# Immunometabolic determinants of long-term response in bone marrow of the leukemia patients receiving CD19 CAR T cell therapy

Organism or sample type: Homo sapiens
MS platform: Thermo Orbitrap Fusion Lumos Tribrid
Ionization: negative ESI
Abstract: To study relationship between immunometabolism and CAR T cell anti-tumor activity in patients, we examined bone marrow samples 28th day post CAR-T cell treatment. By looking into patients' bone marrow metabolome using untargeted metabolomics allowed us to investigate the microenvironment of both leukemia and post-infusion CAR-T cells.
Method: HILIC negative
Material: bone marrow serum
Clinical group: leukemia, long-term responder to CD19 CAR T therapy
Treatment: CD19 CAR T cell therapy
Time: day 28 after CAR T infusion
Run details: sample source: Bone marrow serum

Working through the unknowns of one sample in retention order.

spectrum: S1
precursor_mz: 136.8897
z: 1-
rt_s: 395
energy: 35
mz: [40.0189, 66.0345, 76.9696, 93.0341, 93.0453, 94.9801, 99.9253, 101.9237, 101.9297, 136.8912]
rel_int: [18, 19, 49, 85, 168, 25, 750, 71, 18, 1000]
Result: Likely inorganic or metal-containing ion.

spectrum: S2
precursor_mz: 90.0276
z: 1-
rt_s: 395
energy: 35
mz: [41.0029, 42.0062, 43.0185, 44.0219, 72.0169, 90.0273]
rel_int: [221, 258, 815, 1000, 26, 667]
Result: Composition C3H5O3-; not identified further. The selected precursor is its M+1 isotope peak.

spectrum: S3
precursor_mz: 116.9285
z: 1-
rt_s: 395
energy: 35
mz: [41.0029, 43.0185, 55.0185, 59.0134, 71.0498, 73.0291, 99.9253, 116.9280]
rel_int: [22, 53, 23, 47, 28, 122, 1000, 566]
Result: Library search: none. Formula: undetermined.

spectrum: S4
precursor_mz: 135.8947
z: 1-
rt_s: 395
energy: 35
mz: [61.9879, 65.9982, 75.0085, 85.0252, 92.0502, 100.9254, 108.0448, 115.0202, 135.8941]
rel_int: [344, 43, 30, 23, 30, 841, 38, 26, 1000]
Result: Likely inorganic or metal-containing ion.

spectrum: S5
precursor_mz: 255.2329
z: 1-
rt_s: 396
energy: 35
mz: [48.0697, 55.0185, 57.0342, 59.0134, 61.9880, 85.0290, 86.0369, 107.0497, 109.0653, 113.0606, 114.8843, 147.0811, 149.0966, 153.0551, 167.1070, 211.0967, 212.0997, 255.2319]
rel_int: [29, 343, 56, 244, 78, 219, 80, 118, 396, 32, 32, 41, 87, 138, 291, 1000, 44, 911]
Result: Ion C16H31O2-, likely [M-H]- of C16H32O2; structure open. The spectrum may be mixed.

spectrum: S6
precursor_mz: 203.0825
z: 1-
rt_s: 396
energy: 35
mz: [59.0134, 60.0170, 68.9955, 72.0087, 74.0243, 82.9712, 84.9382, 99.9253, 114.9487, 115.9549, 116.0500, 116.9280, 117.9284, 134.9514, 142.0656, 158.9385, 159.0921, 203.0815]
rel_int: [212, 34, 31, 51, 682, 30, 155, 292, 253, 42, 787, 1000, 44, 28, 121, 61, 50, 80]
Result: Ion C11H11N2O2-, likely [M-H]- of C11H12N2O2; structure open.
Peak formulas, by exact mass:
  59.0134: C2H3O2-
  72.0087: C2H2NO2-
  74.0243: C2H4NO2-
  116.0500: C8H6N- (C3H5NO2 lost)
  142.0656: C10H8N- (CH3NO2 lost)
  159.0921: C10H11N2- (CO2 lost)
  203.0815: precursor
Candidates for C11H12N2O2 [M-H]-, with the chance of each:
  Tryptophan, NC(Cc1c[nH]c2ccccc12)C(=O)O (0.34)
  other (0.66)

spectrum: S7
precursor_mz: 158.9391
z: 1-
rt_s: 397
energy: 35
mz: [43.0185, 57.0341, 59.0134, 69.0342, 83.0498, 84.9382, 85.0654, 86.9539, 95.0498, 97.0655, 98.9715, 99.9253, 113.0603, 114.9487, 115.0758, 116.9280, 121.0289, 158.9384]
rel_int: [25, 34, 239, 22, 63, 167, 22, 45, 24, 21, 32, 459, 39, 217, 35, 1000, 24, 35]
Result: Likely inorganic or metal-containing ion.

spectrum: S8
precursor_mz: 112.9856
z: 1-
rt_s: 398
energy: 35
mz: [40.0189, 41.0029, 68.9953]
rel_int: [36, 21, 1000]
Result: [M-H]- of C2HF3O2; a weak lead is Trifluoroacetic acid, O=C(O)C(F)(F)F or something close to it.
Peak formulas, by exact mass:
  68.9953: CF3- (CO2 lost)
Candidates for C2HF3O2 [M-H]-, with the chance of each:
  Trifluoroacetic acid, O=C(O)C(F)(F)F (0.49)
  other (0.51)
